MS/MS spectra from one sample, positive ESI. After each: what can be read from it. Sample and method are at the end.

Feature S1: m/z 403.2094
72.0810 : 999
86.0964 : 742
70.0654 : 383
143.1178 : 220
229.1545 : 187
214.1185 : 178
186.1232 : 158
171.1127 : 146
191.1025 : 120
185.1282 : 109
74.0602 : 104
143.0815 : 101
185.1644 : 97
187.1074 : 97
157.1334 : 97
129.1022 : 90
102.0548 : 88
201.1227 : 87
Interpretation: Small ions: 102.0548 C4H8NO2+, 86.0964 C5H12N+, 74.0602 C3H8NO+, 72.0810 C4H10N+, 70.0654 C4H8N+. Possible markers: 86.0964 (leucine or isoleucine immonium), 70.0654 (proline immonium). Elutes at 1.5 min.

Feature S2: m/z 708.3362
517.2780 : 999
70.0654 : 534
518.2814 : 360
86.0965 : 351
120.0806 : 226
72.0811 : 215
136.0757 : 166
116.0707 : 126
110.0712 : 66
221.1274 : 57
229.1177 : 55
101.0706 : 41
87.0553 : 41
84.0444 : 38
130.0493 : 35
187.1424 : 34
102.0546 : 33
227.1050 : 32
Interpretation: Small ions: 120.0806 C8H10N+, 116.0707 C5H10NO2+, 86.0965 C5H12N+, 72.0811 C4H10N+, 70.0654 C4H8N+. Possible markers: 120.0806 (phenylalanine immonium), 86.0965 (leucine or isoleucine immonium), 70.0654 (proline immonium). Elutes at 2.0 min.

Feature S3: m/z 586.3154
70.0654 : 999 C4H8N+
213.1230 : 502 C10H17N2O3+
230.1388 : 486
309.1806 : 390
310.1758 : 360
86.0964 : 355 C5H12N+
187.1078 : 347 C8H15N2O3+
72.0810 : 318 C4H10N+
212.1278 : 284 C11H18NO3+
116.0706 : 280 C5H10NO2+
194.1172 : 270 C11H16NO2+
98.0601 : 254 C5H8NO+
261.1599 : 237 C15H21N2O2+
291.1693 : 229 C16H23N2O3+
126.0549 : 182 C6H8NO2+
549.2909 : 169 C25H39N7O7+•
129.1021 : 159 C6H13N2O+
155.1182 : 158 C8H15N2O+
Interpretation: Likely formula C25H43N7O9 ([M+H]+, ion C25H44N7O9+). A better scan would help confirm this. (p = 0.85). Elutes at 1.7 min.

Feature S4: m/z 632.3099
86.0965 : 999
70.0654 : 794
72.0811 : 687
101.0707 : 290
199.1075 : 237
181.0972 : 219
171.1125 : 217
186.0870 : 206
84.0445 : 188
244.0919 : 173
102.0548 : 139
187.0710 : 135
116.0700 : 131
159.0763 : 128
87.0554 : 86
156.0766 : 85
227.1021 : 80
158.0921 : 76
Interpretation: Small ions: 116.0700 C5H10NO2+, 102.0548 C4H8NO2+, 101.0707 C4H9N2O+, 87.0554 C3H7N2O+, 86.0965 C5H12N+, 84.0445 C4H6NO+, 72.0811 C4H10N+, 70.0654 C4H8N+. Possible markers: 86.0965 (leucine or isoleucine immonium), 84.0445 (glutamate or glutamine fragment), 70.0654 (proline immonium). Elutes at 1.5 min.

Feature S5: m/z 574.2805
86.0964 : 999 C5H12N+
70.0654 : 855 C4H8N+
72.0810 : 738 C4H10N+
200.1391 : 513 C9H18N3O2+
228.1343 : 361 C10H18N3O3+
217.1180 : 246
187.1076 : 242 C8H15N2O3+
129.1021 : 234 C6H13N2O+
157.1336 : 209 C8H17N2O+
116.0706 : 203 C5H10NO2+
157.0974 : 184 C7H13N2O2+
183.1127 : 162 C9H15N2O2+
110.0712 : 156 C5H8N3+
211.1067 : 148 C10H15N2O3+
87.0553 : 137 C3H7N2O+
253.0925 : 134
84.0445 : 131 C4H6NO+
230.0771 : 129
Interpretation: Likely formula C23H39N7O10 ([M+H]+, ion C23H40N7O10+). (p = 0.77). Elutes at 1.8 min.

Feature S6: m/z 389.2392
72.0810 : 999 C4H10N+
86.0965 : 314 C5H12N+
240.1340 : 187 C11H18N3O3+
231.1701 : 150 C11H23N2O3+
141.0656 : 94 C6H9N2O2+
159.0765 : 81 C6H11N2O3+
131.0813 : 66 C5H11N2O2+
70.0654 : 58 C4H8N+
173.1282 : 52 C8H17N2O2+
132.1018 : 50 C6H14NO2+
73.0843 : 43
201.1230 : 38
212.1393 : 38
74.0602 : 37
113.0708 : 33
116.0705 : 30
143.1178 : 30
86.0601 : 29
Interpretation: Likely formula C17H32N4O6 ([M+H]+, ion C17H33N4O6+). A better scan would help confirm this. (p = 0.91). Elutes at 1.8 min.

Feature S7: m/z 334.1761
86.0964 : 999 C5H12N+
217.1368 : 757 C10H21N2OS+
104.0527 : 373 C4H10NS+
172.1154 : 345 C9H18NS+
110.0711 : 197 C5H8N3+
90.0549 : 169 C3H8NO2+
245.1313 : 161 C11H21N2O2S+ (C3H7NO2 lost)
70.0654 : 161 C4H8N+
72.0810 : 146 C4H10N+
203.1393 : 136 C9H19N2O3+
173.1293 : 134 C8H17N2O2+
56.0500 : 130 C3H6N+
116.0704 : 105 C5H10NO2+
74.0602 : 91 C3H8NO+
253.0923 : 88
134.0813 : 85 C5H12NO3+
218.1400 : 80
84.0807 : 72 C5H10N+
Interpretation: [M+H]+ of C14H27N3O4S; a weak lead is Met-Leu-Ala, CSCCC(N)C(=O)NC(CC(C)C)C(=O)NC(C)C(=O)O or something close to it. (p = 0.51). Elutes at 1.5 min.
Candidates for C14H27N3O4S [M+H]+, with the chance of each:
0.13 Met-Leu-Ala, CSCCC(N)C(=O)NC(CC(C)C)C(=O)NC(C)C(=O)O
0.09 Met-Ile-Ala, CCC(C)C(NC(=O)C(N)CCSC)C(=O)NC(C)C(=O)O
0.78 other

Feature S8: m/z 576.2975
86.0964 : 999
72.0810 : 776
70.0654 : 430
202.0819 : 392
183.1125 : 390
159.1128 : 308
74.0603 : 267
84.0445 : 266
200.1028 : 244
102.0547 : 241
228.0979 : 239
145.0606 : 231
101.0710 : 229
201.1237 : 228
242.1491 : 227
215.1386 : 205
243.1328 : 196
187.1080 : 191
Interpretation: Small ions: 145.0606 C5H9N2O3+, 102.0547 C4H8NO2+, 101.0710 C4H9N2O+, 86.0964 C5H12N+, 84.0445 C4H6NO+, 74.0603 C3H8NO+, 72.0810 C4H10N+, 70.0654 C4H8N+. Possible markers: 86.0964 (leucine or isoleucine immonium), 84.0445 (glutamate or glutamine fragment), 70.0654 (proline immonium). Elutes at 1.5 min.

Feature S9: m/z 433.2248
72.0810 : 999 C4H10N+
86.0965 : 988 C5H12N+
173.1284 : 628 C8H17N2O2+
162.0549 : 625 C9H8NO2+
70.0654 : 556 C4H8N+
201.1232 : 368 C9H17N2O3+
173.0922 : 272 C7H13N2O3+
208.0600 : 221 C10H10NO4+
74.0603 : 218 C3H8NO+
110.0713 : 216 C5H8N3+
145.0972 : 184 C6H13N2O2+
219.1342 : 184 C9H19N2O4+
116.0707 : 173 C5H10NO2+
101.0711 : 172 C4H9N2O+
264.0181 : 171
197.1283 : 163 C10H17N2O2+
129.1022 : 160 C6H13N2O+
127.0861 : 148 C6H11N2O+
Interpretation: Likely formula C18H32N4O8 ([M+H]+, ion C18H33N4O8+). (p = 0.83). Elutes at 1.5 min.

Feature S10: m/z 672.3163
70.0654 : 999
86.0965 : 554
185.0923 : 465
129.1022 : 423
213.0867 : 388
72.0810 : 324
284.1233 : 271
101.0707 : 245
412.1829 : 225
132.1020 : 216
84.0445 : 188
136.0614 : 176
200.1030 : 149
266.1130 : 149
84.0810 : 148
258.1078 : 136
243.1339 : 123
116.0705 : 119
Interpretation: Small ions: 116.0705 C5H10NO2+, 101.0707 C4H9N2O+, 86.0965 C5H12N+, 84.0810 C5H10N+, 84.0445 C4H6NO+, 72.0810 C4H10N+, 70.0654 C4H8N+. Possible markers: 86.0965 (leucine or isoleucine immonium), 84.0445 (glutamate or glutamine fragment), 70.0654 (proline immonium). Elutes at 1.9 min.

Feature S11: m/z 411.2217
411.2206 : 999 C19H31N4O6+ precursor
298.1366 : 829
86.0965 : 481 C5H12N+
70.0654 : 474 C4H8N+
199.0687 : 388
201.1232 : 329 C9H17N2O3+
72.0810 : 282 C4H10N+
136.0756 : 233 C8H10NO+
110.0713 : 152 C5H8N3+
215.1389 : 132 C10H19N2O3+
120.0807 : 123 C8H10N+
299.1398 : 106
104.0526 : 96
182.0812 : 89 C9H12NO3+
116.0704 : 88 C5H10NO2+
254.1106 : 86
84.0809 : 86 C5H10N+
181.0583 : 79
Interpretation: Best ion formula, uncertain: C19H31N4O6+. Another ion of the same compound would help confirm this. (p = 0.64). Elutes at 1.8 min.

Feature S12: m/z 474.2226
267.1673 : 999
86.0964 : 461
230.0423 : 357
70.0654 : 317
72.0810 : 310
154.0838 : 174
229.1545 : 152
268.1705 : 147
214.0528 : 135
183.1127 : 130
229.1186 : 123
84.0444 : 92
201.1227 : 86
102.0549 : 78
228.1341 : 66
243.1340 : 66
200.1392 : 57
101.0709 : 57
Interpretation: Small ions: 102.0549 C4H8NO2+, 101.0709 C4H9N2O+, 86.0964 C5H12N+, 84.0444 C4H6NO+, 72.0810 C4H10N+, 70.0654 C4H8N+. Possible markers: 86.0964 (leucine or isoleucine immonium), 70.0654 (proline immonium). Elutes at 1.6 min.

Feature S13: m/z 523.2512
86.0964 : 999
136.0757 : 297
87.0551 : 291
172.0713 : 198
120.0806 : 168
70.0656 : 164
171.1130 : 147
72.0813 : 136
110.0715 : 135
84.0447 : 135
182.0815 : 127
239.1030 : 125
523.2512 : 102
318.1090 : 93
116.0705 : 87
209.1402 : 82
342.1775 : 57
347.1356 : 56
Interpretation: Small ions: 120.0806 C8H10N+, 116.0705 C5H10NO2+, 87.0551 C3H7N2O+, 86.0964 C5H12N+, 84.0447 C4H6NO+, 72.0813 C4H10N+, 70.0656 C4H8N+. Possible markers: 120.0806 (phenylalanine immonium), 86.0964 (leucine or isoleucine immonium), 70.0656 (proline immonium). Elutes at 1.5 min.

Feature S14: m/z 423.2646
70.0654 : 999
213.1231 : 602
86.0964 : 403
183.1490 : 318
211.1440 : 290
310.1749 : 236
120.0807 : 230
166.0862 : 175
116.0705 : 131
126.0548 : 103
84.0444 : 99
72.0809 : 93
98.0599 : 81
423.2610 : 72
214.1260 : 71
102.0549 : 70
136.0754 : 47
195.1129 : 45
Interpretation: Small ions: 120.0807 C8H10N+, 116.0705 C5H10NO2+, 102.0549 C4H8NO2+, 86.0964 C5H12N+, 84.0444 C4H6NO+, 72.0809 C4H10N+, 70.0654 C4H8N+. Possible markers: 120.0807 (phenylalanine immonium), 86.0964 (leucine or isoleucine immonium), 70.0654 (proline immonium). Formula candidates: C26H35N2O3+ (91% of fragment height). Elutes at 1.6 min.

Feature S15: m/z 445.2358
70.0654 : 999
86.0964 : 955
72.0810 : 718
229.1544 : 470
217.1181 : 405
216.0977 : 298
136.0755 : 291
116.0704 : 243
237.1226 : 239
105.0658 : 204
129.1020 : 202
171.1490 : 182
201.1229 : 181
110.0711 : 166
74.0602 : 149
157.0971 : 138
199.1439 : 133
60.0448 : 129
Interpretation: Small ions: 116.0704 C5H10NO2+, 86.0964 C5H12N+, 74.0602 C3H8NO+, 72.0810 C4H10N+, 70.0654 C4H8N+, 60.0448 C2H6NO+. Possible markers: 86.0964 (leucine or isoleucine immonium), 70.0654 (proline immonium). Formula candidates: C21H37N2O6S+ (93% of fragment height). Elutes at 1.7 min.

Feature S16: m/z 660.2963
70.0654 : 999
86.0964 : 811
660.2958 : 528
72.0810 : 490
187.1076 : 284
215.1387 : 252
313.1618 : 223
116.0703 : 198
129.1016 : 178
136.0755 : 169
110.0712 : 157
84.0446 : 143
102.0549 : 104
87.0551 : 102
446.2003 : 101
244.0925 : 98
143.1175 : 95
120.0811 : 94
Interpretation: Small ions: 120.0811 C8H10N+, 116.0703 C5H10NO2+, 102.0549 C4H8NO2+, 87.0551 C3H7N2O+, 86.0964 C5H12N+, 84.0446 C4H6NO+, 72.0810 C4H10N+, 70.0654 C4H8N+. Possible markers: 86.0964 (leucine or isoleucine immonium), 70.0654 (proline immonium). Elutes at 1.8 min.

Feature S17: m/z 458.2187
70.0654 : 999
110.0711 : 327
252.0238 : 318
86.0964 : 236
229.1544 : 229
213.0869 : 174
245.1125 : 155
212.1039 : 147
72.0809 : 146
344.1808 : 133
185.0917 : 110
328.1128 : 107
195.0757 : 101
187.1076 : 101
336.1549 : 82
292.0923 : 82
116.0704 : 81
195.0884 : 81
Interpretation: Small ions: 116.0704 C5H10NO2+, 86.0964 C5H12N+, 72.0809 C4H10N+, 70.0654 C4H8N+. Possible markers: 86.0964 (leucine or isoleucine immonium), 70.0654 (proline immonium). Elutes at 1.6 min.

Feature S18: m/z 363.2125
309.1797 : 999 C16H25N2O4+ (3 H2O lost)
150.0912 : 392 C9H12NO+
186.1121 : 352 C9H16NO3+
72.0810 : 320 C4H10N+
310.1831 : 217
86.0964 : 156 C5H12N+
132.0805 : 122 C9H10N+
104.0527 : 114
152.1069 : 114 C9H14NO+
70.0654 : 96 C4H8N+
187.0865 : 86 C11H11N2O+
327.1903 : 85 C16H27N2O5+ (2 H2O lost)
281.1846 : 85 C15H25N2O3+ (CH6O4 lost)
168.1016 : 83 C9H14NO2+
345.2018 : 77 C16H29N2O6+ (H2O lost)
210.1124 : 75
84.0808 : 72 C5H10N+
241.1546 : 70 C12H21N2O3+
Interpretation: Likely formula C16H30N2O7 ([M+H]+, ion C16H31N2O7+). (p = 0.90). Elutes at 1.6 min.

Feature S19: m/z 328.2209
116.0705 : 999 C5H10NO2+
86.0964 : 890 C5H12N+
185.1647 : 567 C10H21N2O+
70.0654 : 379 C4H8N+
72.0810 : 282 C4H10N+
264.0175 : 267
282.0278 : 242
213.1597 : 212 C11H21N2O2+
136.0755 : 151 C8H10NO+
186.1682 : 75
110.0712 : 61 C5H8N3+
143.1180 : 59 C7H15N2O+
117.0737 : 55
215.1393 : 48 C10H19N2O3+
87.0995 : 46
238.0387 : 44
84.0809 : 37
214.1633 : 35
Interpretation: [M+H]+ of C16H29N3O4; a weak lead is Leu-Val-Pro, CC(C)CC(N)C(=O)NC(C(=O)N1CCCC1C(=O)O)C(C)C or something close to it. (p = 0.52). Elutes at 1.7 min.
Candidates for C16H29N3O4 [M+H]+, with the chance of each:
0.10 Ile-Val-Pro, CCC(C)C(N)C(=O)NC(C(=O)N1CCCC1C(=O)O)C(C)C
0.08 Val-Ile-Pro, CCC(C)C(NC(=O)C(N)C(C)C)C(=O)N1CCCC1C(=O)O
0.06 Leu-Val-Pro, CC(C)CC(N)C(=O)NC(C(=O)N1CCCC1C(=O)O)C(C)C
0.04 Val-Leu-Pro, CC(C)CC(NC(=O)C(N)C(C)C)C(=O)N1CCCC1C(=O)O
0.72 other

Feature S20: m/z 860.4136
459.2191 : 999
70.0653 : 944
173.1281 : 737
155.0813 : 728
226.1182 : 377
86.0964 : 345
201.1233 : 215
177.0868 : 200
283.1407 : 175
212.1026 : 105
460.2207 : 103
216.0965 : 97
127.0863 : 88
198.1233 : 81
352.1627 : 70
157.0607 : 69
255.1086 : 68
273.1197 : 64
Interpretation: Small ions: 86.0964 C5H12N+, 70.0653 C4H8N+. Possible markers: 86.0964 (leucine or isoleucine immonium), 70.0653 (proline immonium). Elutes at 1.6 min.

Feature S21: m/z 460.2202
70.0653 : 999 C4H8N+
86.0964 : 796 C5H12N+
247.1103 : 794
72.0810 : 452 C4H10N+
186.1234 : 186 C8H16N3O2+
187.1073 : 129 C8H15N2O3+
201.1230 : 96 C9H17N2O3+
248.1135 : 89
230.0764 : 83 C8H12N3O5+
116.0704 : 78 C5H10NO2+
243.1334 : 73 C11H19N2O4+
74.0602 : 71 C3H8NO+
183.1127 : 71 C9H15N2O2+
229.1547 : 70 C11H21N2O3+
143.1177 : 70 C7H15N2O+
245.1854 : 67 C12H25N2O3+
215.1391 : 65 C10H19N2O3+
102.0549 : 58 C4H8NO2+
Interpretation: Likely formula C19H33N5O6S ([M+H]+, ion C19H34N5O6S+). (p = 0.88). Elutes at 1.8 min.
Candidates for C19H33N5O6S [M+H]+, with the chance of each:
0.18 CSCCC(NC(=O)C1CCCN1C(=O)C(NC(=O)C(N)CC(N)=O)C(C)C)C(=O)O (in silico)
0.82 other

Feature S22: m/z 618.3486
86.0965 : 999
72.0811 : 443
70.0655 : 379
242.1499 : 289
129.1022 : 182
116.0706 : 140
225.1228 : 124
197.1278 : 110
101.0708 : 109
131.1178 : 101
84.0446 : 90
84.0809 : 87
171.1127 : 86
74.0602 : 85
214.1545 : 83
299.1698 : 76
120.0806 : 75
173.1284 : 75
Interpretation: Small ions: 120.0806 C8H10N+, 116.0706 C5H10NO2+, 101.0708 C4H9N2O+, 86.0965 C5H12N+, 84.0809 C5H10N+, 84.0446 C4H6NO+, 74.0602 C3H8NO+, 72.0811 C4H10N+, 70.0655 C4H8N+. Possible markers: 86.0965 (leucine or isoleucine immonium), 70.0655 (proline immonium). Elutes at 1.9 min.

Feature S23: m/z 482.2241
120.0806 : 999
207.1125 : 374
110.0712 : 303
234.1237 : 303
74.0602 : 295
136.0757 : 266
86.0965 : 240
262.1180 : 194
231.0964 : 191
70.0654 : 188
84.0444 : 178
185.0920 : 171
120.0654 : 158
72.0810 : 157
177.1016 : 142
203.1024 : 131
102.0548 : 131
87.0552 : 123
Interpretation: Small ions: 120.0806 C8H10N+, 120.0654 C4H10NO3+, 102.0548 C4H8NO2+, 87.0552 C3H7N2O+, 86.0965 C5H12N+, 84.0444 C4H6NO+, 74.0602 C3H8NO+, 72.0810 C4H10N+, 70.0654 C4H8N+. Possible markers: 120.0806 (phenylalanine immonium), 86.0965 (leucine or isoleucine immonium), 84.0444 (glutamate or glutamine fragment). Formula candidates: C21H32N5O8+ (100% of fragment height). Elutes at 1.4 min.

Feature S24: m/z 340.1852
340.1841 : 999 C16H26N3O5+ precursor
70.0654 : 442 C4H8N+
86.0965 : 319 C5H12N+
136.0758 : 190 C8H10NO+
84.0807 : 174 C5H10N+
120.0805 : 161 C8H10N+
72.0810 : 160 C4H10N+
110.0713 : 153 C5H8N3+
241.1150 : 136
130.0497 : 94 C5H8NO3+
88.0392 : 92 C3H6NO2+
84.0444 : 80 C4H6NO+
129.1023 : 77 C6H13N2O+
156.0766 : 69 C6H10N3O2+
116.0706 : 38 C5H10NO2+
130.0862 : 35 C6H12NO2+
147.1129 : 33 C6H15N2O2+
87.0551 : 31 C3H7N2O+
Interpretation: Best ion formula, uncertain: C16H26N3O5+. Another ion of the same compound would help confirm this. (p = 0.84). Elutes at 1.4 min.

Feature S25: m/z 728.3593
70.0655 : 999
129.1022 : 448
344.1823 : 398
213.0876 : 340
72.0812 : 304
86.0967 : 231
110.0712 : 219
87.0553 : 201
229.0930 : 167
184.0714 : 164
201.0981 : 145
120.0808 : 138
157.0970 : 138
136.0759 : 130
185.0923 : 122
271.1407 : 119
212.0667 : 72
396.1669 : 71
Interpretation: Small ions: 136.0759 C8H10NO+, 120.0808 C8H10N+, 87.0553 C3H7N2O+, 86.0967 C5H12N+, 72.0812 C4H10N+, 70.0655 C4H8N+. Possible markers: 70.0655 (proline immonium). Elutes at 1.9 min.

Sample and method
Source: Mus musculus
Instrument: Q Exactive
Sample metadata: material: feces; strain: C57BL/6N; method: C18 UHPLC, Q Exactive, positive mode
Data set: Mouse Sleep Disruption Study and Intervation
Tags: Sleep Disruption
Accession: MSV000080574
